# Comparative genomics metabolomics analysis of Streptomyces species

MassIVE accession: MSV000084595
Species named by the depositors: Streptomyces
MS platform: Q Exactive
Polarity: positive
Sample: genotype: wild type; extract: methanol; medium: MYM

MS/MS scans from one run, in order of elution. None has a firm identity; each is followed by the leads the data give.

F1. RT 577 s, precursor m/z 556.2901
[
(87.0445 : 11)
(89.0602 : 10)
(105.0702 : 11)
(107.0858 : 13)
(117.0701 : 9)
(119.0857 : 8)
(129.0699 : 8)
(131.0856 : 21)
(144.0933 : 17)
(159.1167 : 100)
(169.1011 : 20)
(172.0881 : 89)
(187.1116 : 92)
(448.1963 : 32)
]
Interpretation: Candidate ion formulas, none certain: C31H42NO8+ 0.86. Under C31H42NO8+: peaks explained: 448.1963 C23H30NO8+, 187.1116 C13H15O+, 169.1011 C13H13+, 159.1167 C12H15+, 131.0856 C10H11+, 129.0699 C10H9+, 119.0857 C9H11+, 117.0701 C9H9+, 107.0858 C8H11+, 105.0702 C8H9+, 87.0445 C4H7O2+.

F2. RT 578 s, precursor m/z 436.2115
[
(91.0547 : 49) "C7H7+"
(93.0703 : 39) "C7H9+"
(105.0702 : 56) "C8H9+"
(107.0858 : 100) "C8H11+"
(119.0857 : 46) "C9H11+"
(131.0856 : 48) "C10H11+"
(159.1168 : 96) "C12H15+"
(160.1202 : 75)
(172.0883 : 54) "C12H12O+•"
(173.0919 : 52)
(187.1116 : 49) "C13H15O+"
(188.1153 : 44)
(309.1670 : 60)
(419.1956 : 47)
]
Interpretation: Ion formula probably C26H30NO5+. Another ion of the same compound would help confirm this. Confidence 0.80.

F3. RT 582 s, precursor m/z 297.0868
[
(81.0704 : 6)
(93.0703 : 5)
(95.0859 : 11)
(107.0858 : 5)
(109.1014 : 5)
(133.1011 : 4)
(168.0654 : 6)
(185.0920 : 15)
(223.0866 : 7) "C14H11N2O+ (C2H2O3 lost)"
(235.0863 : 7) "C15H11N2O+ (CH2O3 lost)"
(251.0813 : 20) "C15H11N2O2+ (CH2O2 lost)"
(266.0683 : 6) "C15H10N2O3+•"
(279.0761 : 48) "C16H11N2O3+ (H2O lost)"
(297.0868 : 100) "C16H13N2O4+ (precursor)"
]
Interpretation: Ion C16H13N2O4+, likely [M+H]+ of C16H12N2O4; structure open. Confidence 0.72.

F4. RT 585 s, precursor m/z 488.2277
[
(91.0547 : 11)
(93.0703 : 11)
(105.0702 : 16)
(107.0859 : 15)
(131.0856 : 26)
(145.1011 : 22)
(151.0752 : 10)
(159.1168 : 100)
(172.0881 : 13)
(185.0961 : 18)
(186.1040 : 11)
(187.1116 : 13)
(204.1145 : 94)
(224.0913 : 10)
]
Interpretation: Candidate ion formulas, none certain: C26H34NO8+ 0.89. Under C26H34NO8+: peaks explained: 224.0913 C11H14NO4+, 187.1116 C13H15O+, 185.0961 C13H13O+, 159.1168 C12H15+, 151.0752 C9H11O2+, 145.1011 C11H13+, 131.0856 C10H11+, 107.0859 C8H11+, 105.0702 C8H9+, 93.0703 C7H9+, 91.0547 C7H7+.

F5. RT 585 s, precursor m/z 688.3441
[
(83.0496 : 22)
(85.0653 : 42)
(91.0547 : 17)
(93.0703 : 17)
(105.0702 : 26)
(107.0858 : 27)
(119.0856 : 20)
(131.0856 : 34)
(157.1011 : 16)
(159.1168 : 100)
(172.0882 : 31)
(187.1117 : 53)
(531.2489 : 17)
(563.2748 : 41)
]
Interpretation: By mass alone: 159.1168 C12H15+, 157.1011 C12H13+, 131.0856 C10H11+, 119.0856 C9H11+, 107.0858 C8H11+, 105.0702 C8H9+, 93.0703 C7H9+, 91.0547 C7H7+, 85.0653 C5H9O+, 83.0496 C5H7O+.

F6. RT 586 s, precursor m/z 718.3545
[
(85.0654 : 26) "C5H9O+"
(93.0704 : 18) "C7H9+"
(105.0703 : 20) "C8H9+"
(107.0859 : 76) "C8H11+"
(108.0893 : 20)
(131.0856 : 26) "C10H11+"
(159.1168 : 100) "C12H15+"
(160.1202 : 38)
(172.0882 : 56) "C12H12O+•"
(173.0921 : 24)
(187.1117 : 96) "C13H15O+"
(188.1153 : 45)
(501.1949 : 28)
(591.2784 : 24) "C30H37N7O6+•"
]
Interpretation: Ion formula probably C37H48N7O8+. Confidence 0.58.
Chance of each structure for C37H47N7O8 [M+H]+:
  COC1C=CC=C(C)C(=O)NC2=CC(=O)C(NCCn3cc(-c4ccccn4)nn3)=C(CC(C)CC(OC)C(O)C(C)C=C(C)C1OC(N)=O)C2=O, p=38%
  none of these, p=62%

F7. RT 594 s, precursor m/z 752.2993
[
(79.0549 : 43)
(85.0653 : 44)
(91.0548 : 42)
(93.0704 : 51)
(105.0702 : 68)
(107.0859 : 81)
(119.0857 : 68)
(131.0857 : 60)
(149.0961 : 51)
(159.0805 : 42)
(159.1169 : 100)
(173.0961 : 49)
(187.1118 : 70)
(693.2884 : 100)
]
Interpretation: By mass alone: 159.1169 C12H15+, 149.0961 C10H13O+, 131.0857 C10H11+, 119.0857 C9H11+, 107.0859 C8H11+, 105.0702 C8H9+, 93.0704 C7H9+, 91.0548 C7H7+, 85.0653 C5H9O+, 79.0549 C6H7+.

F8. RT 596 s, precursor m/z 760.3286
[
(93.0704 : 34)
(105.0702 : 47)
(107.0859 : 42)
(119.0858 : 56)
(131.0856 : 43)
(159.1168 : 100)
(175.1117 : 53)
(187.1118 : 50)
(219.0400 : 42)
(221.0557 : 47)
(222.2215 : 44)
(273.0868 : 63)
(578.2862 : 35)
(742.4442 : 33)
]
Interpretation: By mass alone: 159.1168 C12H15+, 131.0856 C10H11+, 119.0858 C9H11+, 107.0859 C8H11+, 105.0702 C8H9+, 93.0704 C7H9+.

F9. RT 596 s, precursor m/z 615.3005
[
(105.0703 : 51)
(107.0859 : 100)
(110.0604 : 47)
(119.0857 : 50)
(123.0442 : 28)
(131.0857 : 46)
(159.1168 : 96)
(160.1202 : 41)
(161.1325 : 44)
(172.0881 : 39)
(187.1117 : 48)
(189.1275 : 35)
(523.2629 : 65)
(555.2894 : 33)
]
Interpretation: By mass alone: 161.1325 C12H17+, 159.1168 C12H15+, 131.0857 C10H11+, 123.0442 C7H7O2+, 119.0857 C9H11+, 110.0604 C6H8NO+, 107.0859 C8H11+, 105.0703 C8H9+.

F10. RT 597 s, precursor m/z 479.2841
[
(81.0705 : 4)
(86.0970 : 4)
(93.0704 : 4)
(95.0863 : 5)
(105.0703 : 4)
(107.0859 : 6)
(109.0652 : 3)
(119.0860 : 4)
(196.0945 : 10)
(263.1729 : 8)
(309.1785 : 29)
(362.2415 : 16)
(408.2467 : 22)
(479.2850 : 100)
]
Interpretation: By mass alone: 119.0860 C9H11+, 109.0652 C7H9O+, 107.0859 C8H11+, 105.0703 C8H9+, 93.0704 C7H9+, 86.0970 C5H12N+, 81.0705 C6H9+.

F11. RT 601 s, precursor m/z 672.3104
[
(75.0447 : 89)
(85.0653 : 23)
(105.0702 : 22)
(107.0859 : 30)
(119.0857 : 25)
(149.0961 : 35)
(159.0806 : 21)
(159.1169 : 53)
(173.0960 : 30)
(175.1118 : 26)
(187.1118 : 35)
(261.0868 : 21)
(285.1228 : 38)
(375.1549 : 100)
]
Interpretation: By mass alone: 159.1169 C12H15+, 149.0961 C10H13O+, 119.0857 C9H11+, 107.0859 C8H11+, 105.0702 C8H9+, 85.0653 C5H9O+.

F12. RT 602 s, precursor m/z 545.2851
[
(86.0970 : 27) "C5H12N+"
(91.0546 : 25) "C7H7+"
(93.0704 : 45) "C7H9+"
(95.0496 : 25) "C6H7O+"
(95.0860 : 25) "C7H11+"
(105.0702 : 37) "C8H9+"
(107.0859 : 100) "C8H11+"
(109.1015 : 22) "C8H13+"
(119.0857 : 38) "C9H11+"
(131.0855 : 31) "C10H11+"
(133.1012 : 27) "C10H13+"
(159.1169 : 43) "C12H15+"
(161.1326 : 25) "C12H17+"
(454.2588 : 30) "C27H36NO5+ (C2H5NO3 lost)"
]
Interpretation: Ion formula probably C29H41N2O8+. Another ion of the same compound would help confirm this. Confidence 0.62.

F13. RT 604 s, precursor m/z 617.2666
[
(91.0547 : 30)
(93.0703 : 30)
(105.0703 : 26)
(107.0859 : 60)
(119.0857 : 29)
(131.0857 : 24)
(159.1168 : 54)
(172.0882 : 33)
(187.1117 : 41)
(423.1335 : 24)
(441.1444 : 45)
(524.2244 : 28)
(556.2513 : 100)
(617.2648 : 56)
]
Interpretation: By mass alone: 159.1168 C12H15+, 131.0857 C10H11+, 119.0857 C9H11+, 107.0859 C8H11+, 105.0703 C8H9+, 93.0703 C7H9+, 91.0547 C7H7+. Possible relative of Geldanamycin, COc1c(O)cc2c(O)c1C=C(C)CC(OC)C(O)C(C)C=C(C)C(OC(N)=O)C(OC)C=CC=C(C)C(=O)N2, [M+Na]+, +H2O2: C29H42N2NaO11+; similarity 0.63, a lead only.

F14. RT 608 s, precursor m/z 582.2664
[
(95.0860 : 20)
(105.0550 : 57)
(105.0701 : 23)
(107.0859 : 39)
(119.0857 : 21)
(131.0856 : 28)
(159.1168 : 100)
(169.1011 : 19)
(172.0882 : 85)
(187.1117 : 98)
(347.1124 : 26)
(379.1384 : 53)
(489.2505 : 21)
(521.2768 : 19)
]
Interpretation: By mass alone: 169.1011 C13H13+, 159.1168 C12H15+, 131.0856 C10H11+, 119.0857 C9H11+, 107.0859 C8H11+, 105.0701 C8H9+, 105.0550 C4H9O3+, 95.0860 C7H11+. Candidate ion formulas, none certain: C25H45NO12P+ 0.16.

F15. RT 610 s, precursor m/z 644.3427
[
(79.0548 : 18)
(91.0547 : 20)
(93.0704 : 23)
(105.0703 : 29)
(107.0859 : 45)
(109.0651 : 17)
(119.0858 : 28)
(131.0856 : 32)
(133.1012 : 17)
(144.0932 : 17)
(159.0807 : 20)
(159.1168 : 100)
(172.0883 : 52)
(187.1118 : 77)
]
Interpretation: Candidate ion formulas, none certain: C35H50NO10+ 0.70. Under C35H50NO10+: peaks explained: 187.1118 C13H15O+, 159.1168 C12H15+, 159.0807 C11H11O+, 133.1012 C10H13+, 131.0856 C10H11+, 119.0858 C9H11+, 109.0651 C7H9O+, 107.0859 C8H11+, 105.0703 C8H9+, 93.0704 C7H9+, 91.0547 C7H7+, 79.0548 C6H7+.

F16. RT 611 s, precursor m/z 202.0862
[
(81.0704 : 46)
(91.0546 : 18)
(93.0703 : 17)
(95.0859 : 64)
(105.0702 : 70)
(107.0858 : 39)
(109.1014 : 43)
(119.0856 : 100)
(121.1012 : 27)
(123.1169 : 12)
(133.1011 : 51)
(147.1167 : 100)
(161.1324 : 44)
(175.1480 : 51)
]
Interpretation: Ion formula probably C12H12NO2+.

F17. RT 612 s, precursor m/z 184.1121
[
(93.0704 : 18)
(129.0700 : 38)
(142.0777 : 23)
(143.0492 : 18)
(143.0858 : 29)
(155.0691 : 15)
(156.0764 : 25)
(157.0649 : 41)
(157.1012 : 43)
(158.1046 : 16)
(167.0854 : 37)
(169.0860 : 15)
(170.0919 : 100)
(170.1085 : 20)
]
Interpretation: Ion C13H14N+, likely [M+H]+ of C13H13N; structure open. Much of the strong signal is not assigned to this ion.

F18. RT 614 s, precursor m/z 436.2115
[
(81.0704 : 39) "C6H9+"
(91.0547 : 33) "C7H7+"
(93.0703 : 44) "C7H9+"
(95.0496 : 39) "C6H7O+"
(95.0860 : 46) "C7H11+"
(105.0702 : 43) "C8H9+"
(107.0859 : 75) "C8H11+"
(109.1015 : 46) "C8H13+"
(116.0708 : 100) "C5H10NO2+"
(119.0857 : 48) "C9H11+"
(155.0813 : 37)
(159.1168 : 36) "C12H15+"
(223.1447 : 55)
(263.0813 : 39)
]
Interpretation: Ion formula probably C26H30NO5+. Another ion of the same compound would help confirm this. Confidence 0.70.

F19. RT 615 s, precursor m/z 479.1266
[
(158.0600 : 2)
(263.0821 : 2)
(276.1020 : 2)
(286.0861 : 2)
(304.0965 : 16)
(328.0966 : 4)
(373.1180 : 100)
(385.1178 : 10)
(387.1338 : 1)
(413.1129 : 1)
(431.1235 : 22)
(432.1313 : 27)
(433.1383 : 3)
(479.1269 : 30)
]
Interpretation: Precursor loses CH4S to 431.1235. Candidate ion formulas, none certain: C25H23N2O6S+ 0.57; C17H27N4O8S2+ 0.12. If right, neutral C25H22N2O6S, [M+H]+. Under C25H23N2O6S+: fragments: 431.1235 C24H19N2O6+, 385.1178 C23H17N2O4+, 373.1180 C22H17N2O4+, 304.0965 C19H14NO3+.

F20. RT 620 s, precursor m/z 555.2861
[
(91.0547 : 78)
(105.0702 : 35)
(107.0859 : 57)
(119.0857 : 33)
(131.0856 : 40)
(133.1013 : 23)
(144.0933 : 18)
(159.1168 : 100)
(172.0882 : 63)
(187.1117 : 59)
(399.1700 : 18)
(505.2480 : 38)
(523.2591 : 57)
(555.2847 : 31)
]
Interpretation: By mass alone: 159.1168 C12H15+, 133.1013 C10H13+, 131.0856 C10H11+, 119.0857 C9H11+, 107.0859 C8H11+, 105.0702 C8H9+, 91.0547 C7H7+. Candidate ion formulas, none certain: C34H39N2O5+ 0.11.

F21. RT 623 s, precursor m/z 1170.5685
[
(85.0654 : 59) "C5H9O+"
(107.0859 : 100) "C8H11+"
(131.0856 : 24) "C10H11+"
(159.1168 : 93) "C12H15+"
(160.1203 : 24)
(172.0882 : 39) "C12H12O+•"
(187.1119 : 47) "C13H15O+"
(191.1429 : 23) "C13H19O+"
(376.1388 : 47) "C19H22NO7+"
(377.1425 : 20)
(452.2069 : 62)
(453.2100 : 52)
(484.2330 : 50) "C27H34NO7+"
(485.2356 : 43)
]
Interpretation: Ion C58H84N5O20+, likely [2M+NH4]+ of C29H40N2O10; structure open. Another ion of the same compound would help confirm this. Confidence 0.76.

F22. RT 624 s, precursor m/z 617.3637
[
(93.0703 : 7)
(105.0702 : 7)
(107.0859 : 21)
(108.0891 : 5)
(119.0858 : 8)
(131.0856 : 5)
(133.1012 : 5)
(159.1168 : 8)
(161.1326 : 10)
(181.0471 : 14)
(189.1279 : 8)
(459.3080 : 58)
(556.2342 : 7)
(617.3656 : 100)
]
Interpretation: By mass alone: 161.1326 C12H17+, 159.1168 C12H15+, 133.1012 C10H13+, 131.0856 C10H11+, 119.0858 C9H11+, 107.0859 C8H11+, 105.0702 C8H9+, 93.0703 C7H9+. Candidate ion formulas, none certain: C30H53N2O11+ 0.37.

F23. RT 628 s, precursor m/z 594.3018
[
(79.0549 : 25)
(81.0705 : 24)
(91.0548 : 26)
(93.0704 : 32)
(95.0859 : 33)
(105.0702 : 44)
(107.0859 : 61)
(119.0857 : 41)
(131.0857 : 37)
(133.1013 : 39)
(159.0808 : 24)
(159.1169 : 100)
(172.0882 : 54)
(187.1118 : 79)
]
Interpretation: By mass alone: 159.1169 C12H15+, 133.1013 C10H13+, 131.0857 C10H11+, 119.0857 C9H11+, 107.0859 C8H11+, 105.0702 C8H9+, 95.0859 C7H11+, 93.0704 C7H9+, 91.0548 C7H7+, 81.0705 C6H9+, 79.0549 C6H7+. Candidate ion formulas, none certain: C29H44N3O10+ 0.44.

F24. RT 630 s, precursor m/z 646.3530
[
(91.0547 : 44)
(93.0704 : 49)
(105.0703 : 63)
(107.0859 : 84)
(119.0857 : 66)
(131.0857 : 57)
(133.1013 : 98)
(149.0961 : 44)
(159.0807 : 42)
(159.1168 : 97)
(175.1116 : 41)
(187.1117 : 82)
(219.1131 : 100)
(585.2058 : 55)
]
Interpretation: By mass alone: 159.1168 C12H15+, 149.0961 C10H13O+, 133.1013 C10H13+, 131.0857 C10H11+, 119.0857 C9H11+, 107.0859 C8H11+, 105.0703 C8H9+, 93.0704 C7H9+, 91.0547 C7H7+.

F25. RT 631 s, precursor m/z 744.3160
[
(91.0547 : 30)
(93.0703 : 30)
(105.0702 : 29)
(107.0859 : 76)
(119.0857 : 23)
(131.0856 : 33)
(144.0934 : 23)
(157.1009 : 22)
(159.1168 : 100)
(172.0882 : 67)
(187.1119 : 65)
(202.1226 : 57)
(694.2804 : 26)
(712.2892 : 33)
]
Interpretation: Precursor loses CH4O to 712.2892. Candidate ion formulas, none certain: C45H46NO9+ 0.51. If right, neutral C45H45NO9, [M+H]+. Under C45H46NO9+: peaks explained: 712.2892 C44H42NO8+, 694.2804 C44H40NO7+, 202.1226 C13H16NO+, 187.1119 C13H15O+, 159.1168 C12H15+, 157.1009 C12H13+, 131.0856 C10H11+, 119.0857 C9H11+, 107.0859 C8H11+, 105.0702 C8H9+, 93.0703 C7H9+, 91.0547 C7H7+.

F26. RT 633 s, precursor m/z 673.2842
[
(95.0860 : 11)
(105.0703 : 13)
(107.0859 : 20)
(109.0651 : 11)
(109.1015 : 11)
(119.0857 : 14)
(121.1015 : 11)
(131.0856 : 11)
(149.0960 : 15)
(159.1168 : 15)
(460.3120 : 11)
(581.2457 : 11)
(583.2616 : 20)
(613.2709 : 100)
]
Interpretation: By mass alone: 159.1168 C12H15+, 149.0960 C10H13O+, 131.0856 C10H11+, 121.1015 C9H13+, 119.0857 C9H11+, 109.1015 C8H13+, 109.0651 C7H9O+, 107.0859 C8H11+, 105.0703 C8H9+, 95.0860 C7H11+.

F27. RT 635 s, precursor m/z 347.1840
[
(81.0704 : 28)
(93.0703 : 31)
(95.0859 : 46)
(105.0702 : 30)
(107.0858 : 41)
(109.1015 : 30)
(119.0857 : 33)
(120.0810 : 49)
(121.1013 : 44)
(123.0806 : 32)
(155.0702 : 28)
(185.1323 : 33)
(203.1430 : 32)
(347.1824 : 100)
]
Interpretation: Precursor loses C6H10O5 to 185.1323. By mass alone: 155.0702 C8H11O3+, 123.0806 C8H11O+, 121.1013 C9H13+, 120.0810 C8H10N+, 119.0857 C9H11+, 109.1015 C8H13+, 107.0858 C8H11+, 105.0702 C8H9+, 95.0859 C7H11+, 93.0703 C7H9+, 81.0704 C6H9+.

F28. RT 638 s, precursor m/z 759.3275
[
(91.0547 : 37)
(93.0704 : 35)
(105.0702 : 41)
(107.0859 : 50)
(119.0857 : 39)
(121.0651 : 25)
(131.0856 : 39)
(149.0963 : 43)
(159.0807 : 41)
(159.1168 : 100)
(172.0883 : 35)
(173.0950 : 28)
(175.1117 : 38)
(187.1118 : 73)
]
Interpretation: By mass alone: 159.1168 C12H15+, 149.0963 C10H13O+, 131.0856 C10H11+, 121.0651 C8H9O+, 119.0857 C9H11+, 107.0859 C8H11+, 105.0702 C8H9+, 93.0704 C7H9+, 91.0547 C7H7+. Candidate ion formulas, none certain: C45H47N2O9+ 0.23.

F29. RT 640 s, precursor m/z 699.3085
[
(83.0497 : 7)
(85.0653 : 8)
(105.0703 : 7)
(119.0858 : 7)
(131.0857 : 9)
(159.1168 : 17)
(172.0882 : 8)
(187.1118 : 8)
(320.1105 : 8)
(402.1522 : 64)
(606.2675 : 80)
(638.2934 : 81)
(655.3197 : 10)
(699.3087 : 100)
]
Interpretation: Precursor loses CO2 to 655.3197. By mass alone: 159.1168 C12H15+, 131.0857 C10H11+, 119.0858 C9H11+, 105.0703 C8H9+, 85.0653 C5H9O+, 83.0497 C5H7O+.
